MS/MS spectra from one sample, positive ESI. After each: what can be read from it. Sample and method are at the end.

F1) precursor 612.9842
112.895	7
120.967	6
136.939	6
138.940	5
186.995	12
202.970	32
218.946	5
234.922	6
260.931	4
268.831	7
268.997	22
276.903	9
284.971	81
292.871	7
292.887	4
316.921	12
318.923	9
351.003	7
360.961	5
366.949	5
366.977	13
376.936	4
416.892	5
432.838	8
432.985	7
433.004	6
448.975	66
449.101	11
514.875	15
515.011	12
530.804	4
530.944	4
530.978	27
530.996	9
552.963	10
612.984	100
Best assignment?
Likely inorganic or metal-containing ion. Elutes at 0.4 min.

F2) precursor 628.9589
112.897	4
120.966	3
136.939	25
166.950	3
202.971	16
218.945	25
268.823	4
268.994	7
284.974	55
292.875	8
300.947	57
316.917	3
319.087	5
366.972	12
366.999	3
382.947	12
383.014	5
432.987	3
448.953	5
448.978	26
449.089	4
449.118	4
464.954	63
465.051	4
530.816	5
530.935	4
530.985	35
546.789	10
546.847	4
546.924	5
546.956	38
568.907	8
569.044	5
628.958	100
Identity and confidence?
Likely inorganic or metal-containing ion. Elutes at 0.4 min.

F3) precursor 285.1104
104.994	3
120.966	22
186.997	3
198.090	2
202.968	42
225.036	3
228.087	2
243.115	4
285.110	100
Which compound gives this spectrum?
Best ion formula, uncertain: C15H18NaO4+. This ion alone may not settle the call. Elutes at 0.4 min.

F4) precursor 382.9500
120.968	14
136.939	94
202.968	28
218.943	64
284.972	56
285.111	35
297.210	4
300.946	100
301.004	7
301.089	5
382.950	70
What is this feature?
Likely inorganic or metal-containing ion. Elutes at 0.4 min.

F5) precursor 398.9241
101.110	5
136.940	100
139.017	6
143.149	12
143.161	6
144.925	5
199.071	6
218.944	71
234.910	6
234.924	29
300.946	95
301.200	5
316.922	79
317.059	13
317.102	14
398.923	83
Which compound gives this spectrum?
Likely inorganic or metal-containing ion. Elutes at 0.4 min.

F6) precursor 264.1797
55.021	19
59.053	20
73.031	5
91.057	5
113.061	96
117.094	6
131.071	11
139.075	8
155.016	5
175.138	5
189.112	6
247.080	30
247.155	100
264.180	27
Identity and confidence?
Likely formula C12H22O5 ([M+NH4]+, ion C12H26NO5+). Elutes at 0.5 min.
Peak formulas, by exact mass: 264.180 precursor; 247.155 C12H23O5+ loss of NH3; 189.112 C9H17O4+ loss of C3H9NO; 139.075 C8H11O2+ loss of C4H15NO3; 131.071 C6H11O3+ loss of C6H15NO2; 113.061 C6H9O2+ loss of C6H17NO3

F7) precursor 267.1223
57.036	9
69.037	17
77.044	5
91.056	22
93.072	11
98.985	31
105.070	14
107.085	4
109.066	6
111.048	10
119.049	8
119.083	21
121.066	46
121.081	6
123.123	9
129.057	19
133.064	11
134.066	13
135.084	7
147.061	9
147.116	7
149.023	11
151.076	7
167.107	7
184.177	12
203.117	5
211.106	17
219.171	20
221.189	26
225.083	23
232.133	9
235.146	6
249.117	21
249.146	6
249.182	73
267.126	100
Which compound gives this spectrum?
Mass differences fit C6H10O5 to 105.070. Small ions: 105.070 C8H9+. Elutes at 0.5 min.

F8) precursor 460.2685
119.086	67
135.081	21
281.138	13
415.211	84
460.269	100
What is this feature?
Best ion formula, uncertain: C26H38NO6+. Elutes at 0.5 min.
Peak formulas, by exact mass: 460.269 precursor; 415.211 C24H31O6+ loss of C2H7N; 281.138 C15H21O5+ loss of C11H17NO; 135.081 C9H11O+; 119.086 C9H11+

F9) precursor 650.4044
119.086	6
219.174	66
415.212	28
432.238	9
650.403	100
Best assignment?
Small ions: 119.086 C9H11+. Formula candidates: C39H56NO7+ 0.32. Elutes at 0.5 min.

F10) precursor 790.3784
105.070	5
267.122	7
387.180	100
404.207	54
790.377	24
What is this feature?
Best ion formula, uncertain: C44H56NO12+. This ion alone may not settle the call. Elutes at 0.5 min.
Peak formulas, by exact mass: 790.377 precursor; 404.207 C22H30NO6+; 387.180 C22H27O6+; 267.122 C14H19O5+; 105.070 C8H9+

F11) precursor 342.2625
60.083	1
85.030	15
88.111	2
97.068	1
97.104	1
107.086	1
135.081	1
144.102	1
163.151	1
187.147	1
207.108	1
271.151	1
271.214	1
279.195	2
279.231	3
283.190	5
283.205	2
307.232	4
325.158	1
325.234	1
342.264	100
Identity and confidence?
Ion formula C19H36NO4+; adduct and structure open. Elutes at 0.6 min.

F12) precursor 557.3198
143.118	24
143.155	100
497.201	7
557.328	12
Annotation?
Small ions: 143.155 C8H19N2+, 143.118 C7H15N2O+. Elutes at 0.6 min.

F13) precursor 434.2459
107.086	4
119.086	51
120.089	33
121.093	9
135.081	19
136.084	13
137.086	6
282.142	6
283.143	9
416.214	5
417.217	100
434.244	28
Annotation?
Best ion formula, uncertain: C26H32N3O3+. A better scan would help confirm this. Elutes at 0.6 min.
Peak formulas, by exact mass: 434.244 precursor; 417.217 C26H29N2O3+ loss of NH3; 283.143 C17H19N2O2+ loss of C9H13NO; 135.081 C9H11O+; 119.086 C9H11+; 107.086 C8H11+

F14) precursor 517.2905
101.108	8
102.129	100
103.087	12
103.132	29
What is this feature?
Small ions: 103.087 C4H11N2O+, 102.129 C6H16N+, 101.108 C5H13N2+. Elutes at 0.6 min.

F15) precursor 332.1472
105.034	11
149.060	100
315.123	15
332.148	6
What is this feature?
[M+NH4]+ of C18H18O5, probably Diethylene glycol dibenzoate, O=C(OCCOCCOC(=O)c1ccccc1)c1ccccc1. Elutes at 0.7 min.
Peak formulas, by exact mass: 332.148 precursor; 315.123 C18H19O5+ loss of NH3; 149.060 C9H9O2+ (piece *CCOC(=O)c1ccccc1); 105.034 C7H5O+ benzoyl
Possible structures for C18H18O5 [M+NH4]+ (probability): Diethylene glycol dibenzoate, O=C(OCCOCCOC(=O)c1ccccc1)c1ccccc1 0.87; other 0.13

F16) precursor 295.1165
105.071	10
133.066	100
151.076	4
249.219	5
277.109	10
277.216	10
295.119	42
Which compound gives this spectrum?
Ion formula C15H19O6+; adduct and structure open. A better scan would help confirm this. Elutes at 0.7 min.
Peak formulas, by exact mass: 295.119 precursor; 151.076 C9H11O2+ loss of C6H8O4; 133.066 C9H9O+ loss of C6H10O5

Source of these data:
Sample origin: Homo sapiens
Sample metadata: material: plasma; treatment: peak exercise; method: reversed-phase LC-MS, positive mode, QTOF; clinical group: scleroderma, high risk, borderline pulmonary pressures
Title: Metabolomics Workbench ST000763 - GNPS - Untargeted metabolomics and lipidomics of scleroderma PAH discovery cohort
